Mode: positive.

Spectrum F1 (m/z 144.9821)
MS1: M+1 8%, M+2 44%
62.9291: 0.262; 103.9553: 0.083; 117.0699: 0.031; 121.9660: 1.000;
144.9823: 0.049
Reads as inorganic or metal-containing ion. Retention 24.2 min. Energy setting: 40.

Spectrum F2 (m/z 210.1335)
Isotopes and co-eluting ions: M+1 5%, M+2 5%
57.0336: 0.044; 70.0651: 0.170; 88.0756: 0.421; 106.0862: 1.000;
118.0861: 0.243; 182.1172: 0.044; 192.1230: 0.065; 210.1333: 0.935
Likely bis-tris, OCCN(CCO)C(CO)(CO)CO or a close isomer (C8H19NO5, [M+H]+). Class: Organonitrogen compounds. Retention 24.3 min. Energy setting: 40.
Fragment ions: 210.1333 C8H20NO5+ precursor; 192.1230 C8H18NO4+ (loss of H2O); 118.0861 C5H12NO2+ (loss of C3H8O3); 106.0862 C4H12NO2+ (loss of C4H8O3); 88.0756 C4H10NO+ (loss of C4H10O4); 70.0651 C4H8N+ (loss of C4H12O5); 57.0336 C3H5O+ (loss of C5H15NO4)
Possible structures for C8H19NO5 [M+H]+ (probability): bis-tris, OCCN(CCO)C(CO)(CO)CO, p=0.44; other, p=0.56

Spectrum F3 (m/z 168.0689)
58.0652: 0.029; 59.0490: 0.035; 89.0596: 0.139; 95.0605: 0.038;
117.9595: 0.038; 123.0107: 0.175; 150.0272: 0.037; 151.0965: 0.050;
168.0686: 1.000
C5H14NO3S+; most likely C5H13NO3S as [M+H]+. No structure assigned. The spectrum may be mixed. Retention 24.3 min. Energy setting: 40.
Fragment ions: 168.0686 C5H14NO3S+ precursor; 123.0107 C3H7O3S+ (loss of C2H7N); 89.0596 C4H9O2+ (loss of CH5NOS); 59.0490 C3H7O+ (loss of C2H7NO2S); 58.0652 C3H8N+ (loss of C2H6O3S)
Possible structures for C5H13NO3S [M+H]+ (probability): 3-(dimethylamino)propane-1-sulfonic acid, CN(C)CCCS(=O)(=O)O, p=0.29; 3-(ethylamino)propane-1-sulfonic acid, CCNCCCS(=O)(=O)O, p=0.04; other, p=0.67

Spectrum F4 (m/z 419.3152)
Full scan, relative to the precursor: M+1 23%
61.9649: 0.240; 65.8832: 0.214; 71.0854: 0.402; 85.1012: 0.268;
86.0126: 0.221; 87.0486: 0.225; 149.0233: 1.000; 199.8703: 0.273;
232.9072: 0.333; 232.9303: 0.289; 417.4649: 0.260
C26H43O4+; most likely C26H42O4 as [M+H]+. No structure assigned. Much of the strong signal is not assigned to this ion. Retention 24.4 min. Energy setting: 40.

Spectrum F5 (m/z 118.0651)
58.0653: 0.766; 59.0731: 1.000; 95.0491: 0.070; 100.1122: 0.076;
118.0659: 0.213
Ion formula C8H8N+; adduct and structure open. The spectrum may be mixed. Retention 24.4 min. Energy setting: 40.

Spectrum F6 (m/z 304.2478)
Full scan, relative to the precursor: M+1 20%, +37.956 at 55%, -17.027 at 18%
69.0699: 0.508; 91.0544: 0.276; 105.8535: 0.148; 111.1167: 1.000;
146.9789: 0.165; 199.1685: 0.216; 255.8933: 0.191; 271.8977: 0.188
Likely 2,2,4-Trimethyl-1,3-pentadienol diisobutyrate, CC(C)C(=O)OCC(C)(C)C(OC(=O)C(C)C)C(C)C (C16H30O4, [M+NH4]+). Retention 24.4 min. Energy setting: 40.
Fragment ions: 199.1685 C12H23O2+ (loss of C4H11NO2); 111.1167 C8H15+ (loss of C8H19NO4); 91.0544 C7H7+; 69.0699 C5H9+
Possible structures for C16H30O4 [M+NH4]+ (probability): 2,2,4-Trimethyl-1,3-pentadienol diisobutyrate, CC(C)C(=O)OCC(C)(C)C(OC(=O)C(C)C)C(C)C, p=0.72; (3-butanoyloxy-2,2,4-trimethylpentyl) butanoate, CCCC(=O)OCC(C)(C)C(OC(=O)CCC)C(C)C, p=0.08; 2,4,4-trimethylpentane-1,3-diyl bis(2-methylpropanoate), CC(C)C(=O)OCC(C)C(OC(=O)C(C)C)C(C)(C)C, p=0.03; other, p=0.17

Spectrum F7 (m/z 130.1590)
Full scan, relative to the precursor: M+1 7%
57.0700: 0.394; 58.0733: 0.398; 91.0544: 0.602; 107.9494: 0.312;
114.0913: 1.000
Ion formula C8H20N+; adduct and structure open. Much of the strong signal is not assigned to this ion. Retention 24.4 min. Energy setting: 40.

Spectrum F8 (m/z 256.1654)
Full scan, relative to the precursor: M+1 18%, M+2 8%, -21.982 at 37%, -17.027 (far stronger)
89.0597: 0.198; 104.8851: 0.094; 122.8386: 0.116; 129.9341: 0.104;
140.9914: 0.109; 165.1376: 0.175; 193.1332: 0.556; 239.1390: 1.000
C12H22N3O3+; most likely C12H18N2O3 as [M+NH4]+. No structure assigned. Retention 24.5 min. Energy setting: 40.
Fragment ions: 239.1390 C12H19N2O3+ (loss of NH3); 193.1332 C11H17N2O+ (loss of CH5NO2); 165.1376 C10H17N2+ (loss of C2H5NO3)

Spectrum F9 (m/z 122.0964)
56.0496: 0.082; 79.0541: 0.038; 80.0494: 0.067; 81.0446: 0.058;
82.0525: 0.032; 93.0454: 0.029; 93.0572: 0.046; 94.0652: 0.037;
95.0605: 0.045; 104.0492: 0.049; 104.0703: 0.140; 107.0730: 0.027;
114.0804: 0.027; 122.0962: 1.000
C8H12N+; most likely C8H11N as [M+H]+. No structure assigned. The spectrum may be mixed. Retention 24.6 min. Energy setting: 40.

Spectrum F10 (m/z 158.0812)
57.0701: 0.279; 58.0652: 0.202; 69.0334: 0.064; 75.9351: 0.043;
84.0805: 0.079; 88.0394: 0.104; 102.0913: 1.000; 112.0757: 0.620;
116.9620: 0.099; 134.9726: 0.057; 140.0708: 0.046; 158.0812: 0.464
C7H12NO3+; most likely C7H11NO3 as [M+H]+. No structure assigned. The spectrum may be mixed. Retention 24.7 min. Energy setting: 40.
Fragment ions: 158.0812 C7H12NO3+ precursor; 140.0708 C7H10NO2+ (loss of H2O); 112.0757 C6H10NO+ (loss of CH2O2); 102.0913 C5H12NO+ (loss of C2O2); 88.0394 C3H6NO2+ (loss of C4H6O); 84.0805 C5H10N+ (loss of C2H2O3); 69.0334 C4H5O+ (loss of C3H7NO2); 58.0652 C3H8N+ (loss of C4H4O3); 57.0701 C4H9+ (loss of C3H3NO3)

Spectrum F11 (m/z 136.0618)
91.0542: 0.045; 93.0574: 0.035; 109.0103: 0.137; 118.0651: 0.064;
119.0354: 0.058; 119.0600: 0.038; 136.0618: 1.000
Ion formula C5H6N5+; adduct and structure open. The spectrum may be mixed. Retention 24.8 min. Energy setting: 40.

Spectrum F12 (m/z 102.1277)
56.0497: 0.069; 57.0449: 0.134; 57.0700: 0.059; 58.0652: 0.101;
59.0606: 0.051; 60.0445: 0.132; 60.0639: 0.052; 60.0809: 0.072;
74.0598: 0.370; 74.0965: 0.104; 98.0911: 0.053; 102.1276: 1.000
C6H16N+; most likely C6H15N as [M+H]+. No structure assigned. The spectrum may be mixed. Retention 24.8 min. Energy setting: 40.

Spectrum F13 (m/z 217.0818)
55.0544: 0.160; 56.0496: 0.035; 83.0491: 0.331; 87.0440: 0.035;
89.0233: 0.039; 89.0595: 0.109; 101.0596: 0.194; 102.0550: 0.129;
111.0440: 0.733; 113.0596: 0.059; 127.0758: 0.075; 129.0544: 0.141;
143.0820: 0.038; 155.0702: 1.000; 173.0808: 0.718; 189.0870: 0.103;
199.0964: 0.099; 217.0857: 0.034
C8H13N2O5+; most likely C8H12N2O5 as [M+H]+. No structure assigned. Class: Carboxylic acids and derivatives. The spectrum may be mixed. Retention 24.8 min. Energy setting: 40.
Fragment ions: 189.0870 C7H13N2O4+ (loss of CO); 129.0544 C6H9O3+ (loss of C2H4N2O2); 127.0758 C7H11O2+ (loss of CH2N2O3); 113.0596 C6H9O2+ (loss of C2H4N2O3); 111.0440 C6H7O2+ (loss of C2H6N2O3); 102.0550 C4H8NO2+ (loss of C4H5NO3); 101.0596 C5H9O2+ (loss of C3H4N2O3); 89.0595 C4H9O2+ (loss of C4H4N2O3); 83.0491 C5H7O+ (loss of C3H6N2O4); 55.0544 C4H7+ (loss of C4H6N2O5)

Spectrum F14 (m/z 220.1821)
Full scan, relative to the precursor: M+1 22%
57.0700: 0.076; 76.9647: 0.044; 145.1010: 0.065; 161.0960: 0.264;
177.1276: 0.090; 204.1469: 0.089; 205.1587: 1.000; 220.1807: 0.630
Low-mass fragments fit 145.1010 C11H13+, 57.0700 C4H9+. Retention 24.9 min. Energy setting: 40.

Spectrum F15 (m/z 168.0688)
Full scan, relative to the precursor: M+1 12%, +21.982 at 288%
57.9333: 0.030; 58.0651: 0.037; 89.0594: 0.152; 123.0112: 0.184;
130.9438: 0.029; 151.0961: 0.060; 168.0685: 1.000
C5H14NO3S+; most likely C5H13NO3S as [M+H]+. No structure assigned. Retention 24.9 min. Energy setting: 40.
Fragment ions: 168.0685 C5H14NO3S+ precursor; 123.0112 C3H7O3S+ (loss of C2H7N); 89.0594 C4H9O2+ (loss of CH5NOS); 58.0651 C3H8N+ (loss of C2H6O3S)
Possible structures for C5H13NO3S [M+H]+ (probability): 3-(dimethylamino)propane-1-sulfonic acid, CN(C)CCCS(=O)(=O)O, p=0.28; 3-(ethylamino)propane-1-sulfonic acid, CCNCCCS(=O)(=O)O, p=0.04; other, p=0.68

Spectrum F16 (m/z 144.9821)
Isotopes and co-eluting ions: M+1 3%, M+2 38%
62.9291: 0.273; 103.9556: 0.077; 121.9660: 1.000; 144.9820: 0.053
Reads as inorganic or metal-containing ion. Retention 24.9 min. Energy setting: 40.

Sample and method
Acquired on: Thermo Q Exactive HF-X Orbitrap
This injection: run type: pooled QC; method: data-dependent MS/MS, positive mode; material: Brain; chromatography: HILIC; SeQuant ZIC- pHILIC (150 x 2.1mm,5um)
Study: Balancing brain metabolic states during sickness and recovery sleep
